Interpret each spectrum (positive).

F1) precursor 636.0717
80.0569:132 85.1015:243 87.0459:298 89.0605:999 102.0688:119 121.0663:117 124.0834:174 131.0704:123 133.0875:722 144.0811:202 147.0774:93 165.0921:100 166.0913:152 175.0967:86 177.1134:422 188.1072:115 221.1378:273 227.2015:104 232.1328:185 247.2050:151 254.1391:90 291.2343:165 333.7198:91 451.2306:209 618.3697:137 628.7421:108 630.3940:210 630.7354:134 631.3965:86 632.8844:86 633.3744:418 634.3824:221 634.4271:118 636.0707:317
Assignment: Small ions: 144.0811 C10H10N+, 131.0704 C6H11O3+, 89.0605 C4H9O2+, 85.1015 C6H13+. No formula scored well. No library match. Retention time: 367 s.

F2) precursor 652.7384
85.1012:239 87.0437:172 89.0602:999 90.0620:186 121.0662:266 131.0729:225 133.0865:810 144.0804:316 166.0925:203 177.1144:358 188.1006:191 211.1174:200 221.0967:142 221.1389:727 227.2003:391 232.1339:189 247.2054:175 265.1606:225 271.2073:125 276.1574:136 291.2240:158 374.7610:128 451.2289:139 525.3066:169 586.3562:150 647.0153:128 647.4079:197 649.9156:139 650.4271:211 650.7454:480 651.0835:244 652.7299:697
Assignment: Small ions: 144.0804 C10H10N+, 89.0602 C4H9O2+, 87.0437 C4H7O2+, 85.1012 C6H13+. No formula scored well. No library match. Retention time: 366 s.

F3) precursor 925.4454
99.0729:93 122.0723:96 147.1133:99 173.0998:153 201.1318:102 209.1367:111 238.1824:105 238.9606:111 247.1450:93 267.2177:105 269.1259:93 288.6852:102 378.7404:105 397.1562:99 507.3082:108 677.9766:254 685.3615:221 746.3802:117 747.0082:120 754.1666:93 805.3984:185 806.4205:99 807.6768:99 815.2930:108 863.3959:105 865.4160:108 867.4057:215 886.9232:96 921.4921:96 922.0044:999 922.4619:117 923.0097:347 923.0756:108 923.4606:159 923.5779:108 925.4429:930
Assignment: Tentative composition C44H70NaO19+. A better scan would help confirm this. Some main peaks are unassigned, so the spectrum may be mixed. Retention time: 362 s.

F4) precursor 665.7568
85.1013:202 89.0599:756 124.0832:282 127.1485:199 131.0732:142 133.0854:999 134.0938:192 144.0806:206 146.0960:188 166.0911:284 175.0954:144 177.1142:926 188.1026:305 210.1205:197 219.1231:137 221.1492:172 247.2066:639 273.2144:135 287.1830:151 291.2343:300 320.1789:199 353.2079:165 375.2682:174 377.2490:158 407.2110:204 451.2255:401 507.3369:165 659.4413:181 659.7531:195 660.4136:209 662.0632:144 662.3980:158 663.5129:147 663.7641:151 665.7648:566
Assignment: Small ions: 146.0960 C10H12N+, 144.0806 C10H10N+, 127.1485 C9H19+, 89.0599 C4H9O2+, 85.1013 C6H13+. No formula scored well. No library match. Retention time: 367 s.

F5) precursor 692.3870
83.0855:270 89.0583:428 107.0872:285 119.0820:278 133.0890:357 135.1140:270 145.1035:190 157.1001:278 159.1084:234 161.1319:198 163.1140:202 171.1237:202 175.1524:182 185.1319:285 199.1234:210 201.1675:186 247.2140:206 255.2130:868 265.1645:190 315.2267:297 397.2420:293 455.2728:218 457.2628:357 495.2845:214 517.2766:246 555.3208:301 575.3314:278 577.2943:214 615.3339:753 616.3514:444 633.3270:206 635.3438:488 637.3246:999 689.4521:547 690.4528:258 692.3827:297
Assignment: Tentative composition C33H58NO14+. A better scan would help confirm this. Retention time: 365 s.

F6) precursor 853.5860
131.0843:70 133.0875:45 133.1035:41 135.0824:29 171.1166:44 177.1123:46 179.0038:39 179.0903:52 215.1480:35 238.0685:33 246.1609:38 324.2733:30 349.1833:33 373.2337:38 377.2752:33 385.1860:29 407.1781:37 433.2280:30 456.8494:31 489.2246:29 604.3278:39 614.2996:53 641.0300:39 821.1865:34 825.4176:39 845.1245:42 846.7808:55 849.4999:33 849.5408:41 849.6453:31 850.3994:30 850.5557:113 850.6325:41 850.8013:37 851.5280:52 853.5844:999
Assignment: Tentative composition C42H86NaO15+. Another ion of the same compound would help confirm this. Retention time: 366 s.

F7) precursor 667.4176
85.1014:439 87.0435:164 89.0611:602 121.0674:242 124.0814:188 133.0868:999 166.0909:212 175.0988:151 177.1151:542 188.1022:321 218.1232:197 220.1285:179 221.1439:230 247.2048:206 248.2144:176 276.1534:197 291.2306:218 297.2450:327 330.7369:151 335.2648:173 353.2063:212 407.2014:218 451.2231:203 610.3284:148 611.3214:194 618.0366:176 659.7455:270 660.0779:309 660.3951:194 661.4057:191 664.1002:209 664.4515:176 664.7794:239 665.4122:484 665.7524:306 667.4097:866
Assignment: Small ions: 87.0435 C4H7O2+, 85.1014 C6H13+. No formula scored well. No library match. Retention time: 367 s.

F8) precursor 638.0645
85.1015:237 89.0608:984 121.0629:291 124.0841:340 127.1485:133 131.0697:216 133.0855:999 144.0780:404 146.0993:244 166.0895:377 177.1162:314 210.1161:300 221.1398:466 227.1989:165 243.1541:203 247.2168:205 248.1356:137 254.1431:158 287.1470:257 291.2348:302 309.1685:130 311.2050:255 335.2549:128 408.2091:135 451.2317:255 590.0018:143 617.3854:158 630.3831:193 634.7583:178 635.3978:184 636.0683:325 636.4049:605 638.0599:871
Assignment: Small ions: 127.1485 C9H19+, 85.1015 C6H13+. No formula scored well. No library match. Retention time: 367 s.

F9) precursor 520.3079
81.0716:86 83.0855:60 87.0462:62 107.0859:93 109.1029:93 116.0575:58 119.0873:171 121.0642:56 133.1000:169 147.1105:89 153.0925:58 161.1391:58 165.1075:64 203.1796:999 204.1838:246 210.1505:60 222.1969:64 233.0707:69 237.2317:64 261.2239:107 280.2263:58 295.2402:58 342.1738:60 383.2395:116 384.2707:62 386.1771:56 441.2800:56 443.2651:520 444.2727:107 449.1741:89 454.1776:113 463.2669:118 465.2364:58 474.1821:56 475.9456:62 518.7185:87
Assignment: Tentative composition C25H46NO10+. A better scan would help confirm this. Retention time: 364 s.
Assigned peaks: 444.2727 C23H40O8+• | 443.2651 C23H39O8+ loss of C2H7NO2 | 342.1738 C13H28NO9+ | 295.2402 C22H31+ | 280.2263 C17H30NO2+ | 203.1796 C15H23+ | 121.0642 C8H9O+ | 107.0859 C8H11+ | 83.0855 C6H11+

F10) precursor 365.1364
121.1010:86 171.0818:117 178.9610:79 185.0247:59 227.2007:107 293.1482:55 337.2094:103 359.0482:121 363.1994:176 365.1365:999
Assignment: Tentative composition C20H22NaO5+. A better scan would help confirm this. Retention time: 363 s.

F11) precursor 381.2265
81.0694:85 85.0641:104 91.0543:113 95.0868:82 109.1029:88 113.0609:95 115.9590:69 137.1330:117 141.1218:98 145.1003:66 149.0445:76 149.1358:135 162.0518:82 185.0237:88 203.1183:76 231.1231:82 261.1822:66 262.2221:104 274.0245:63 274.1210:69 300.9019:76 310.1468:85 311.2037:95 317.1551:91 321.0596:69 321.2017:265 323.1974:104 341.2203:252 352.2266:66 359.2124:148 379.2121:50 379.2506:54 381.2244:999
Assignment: Tentative composition C19H34NaO6+. A better scan would help confirm this. Retention time: 366 s.

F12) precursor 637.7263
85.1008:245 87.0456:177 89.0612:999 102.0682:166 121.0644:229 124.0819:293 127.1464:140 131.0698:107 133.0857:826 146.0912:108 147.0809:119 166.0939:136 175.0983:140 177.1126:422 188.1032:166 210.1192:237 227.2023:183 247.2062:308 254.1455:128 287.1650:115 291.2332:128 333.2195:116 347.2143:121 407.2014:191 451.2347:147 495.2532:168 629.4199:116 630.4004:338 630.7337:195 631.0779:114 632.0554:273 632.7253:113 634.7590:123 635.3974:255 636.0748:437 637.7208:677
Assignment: Small ions: 146.0912 C5H12N3O2+, 85.1008 C6H13+. No formula scored well. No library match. Retention time: 368 s.

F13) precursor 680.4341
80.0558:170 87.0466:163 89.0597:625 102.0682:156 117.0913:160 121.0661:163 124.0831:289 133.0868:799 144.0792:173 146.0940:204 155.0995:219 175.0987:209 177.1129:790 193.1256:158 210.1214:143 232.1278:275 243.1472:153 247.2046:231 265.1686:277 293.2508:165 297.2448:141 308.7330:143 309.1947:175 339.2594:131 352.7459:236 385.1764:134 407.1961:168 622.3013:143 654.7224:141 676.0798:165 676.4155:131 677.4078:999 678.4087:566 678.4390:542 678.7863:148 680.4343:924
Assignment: Small ions: 117.0913 C6H13O2+, 89.0597 C4H9O2+. No formula scored well. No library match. Retention time: 366 s.

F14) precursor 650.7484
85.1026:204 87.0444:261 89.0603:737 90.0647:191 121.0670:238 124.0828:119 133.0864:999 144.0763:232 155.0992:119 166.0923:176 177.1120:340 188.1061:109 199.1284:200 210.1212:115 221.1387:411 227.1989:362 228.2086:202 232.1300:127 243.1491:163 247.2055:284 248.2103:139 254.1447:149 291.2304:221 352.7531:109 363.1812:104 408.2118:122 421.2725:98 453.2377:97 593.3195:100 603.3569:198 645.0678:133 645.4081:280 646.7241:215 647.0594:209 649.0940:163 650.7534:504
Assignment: Small ions: 144.0763 C5H10N3O2+, 89.0603 C4H9O2+, 87.0444 C4H7O2+. No formula scored well. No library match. Retention time: 367 s.

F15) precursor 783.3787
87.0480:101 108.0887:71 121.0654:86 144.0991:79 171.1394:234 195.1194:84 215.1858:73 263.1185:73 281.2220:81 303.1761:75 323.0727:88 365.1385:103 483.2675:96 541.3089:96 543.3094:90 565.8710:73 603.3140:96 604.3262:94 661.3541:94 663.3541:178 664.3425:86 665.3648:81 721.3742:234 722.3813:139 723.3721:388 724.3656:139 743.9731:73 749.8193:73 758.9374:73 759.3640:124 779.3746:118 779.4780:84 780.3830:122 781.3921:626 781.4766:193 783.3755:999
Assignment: Losses from the precursor: C6H12O6 to 603.3140. Small ions: 121.0654 C8H9O+. No formula scored well. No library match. Retention time: 363 s.

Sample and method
Organism or sample type: Homo sapiens
Acquired on: maXis impact HD
Preparation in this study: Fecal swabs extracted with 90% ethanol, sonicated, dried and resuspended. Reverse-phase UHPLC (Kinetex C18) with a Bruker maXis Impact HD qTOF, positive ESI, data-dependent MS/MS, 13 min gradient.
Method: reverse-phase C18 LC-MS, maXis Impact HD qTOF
Extract: 90% ethanol-water
Material: stool (fecal swab)
Study: American Gut Phase 1 - Metabolomics
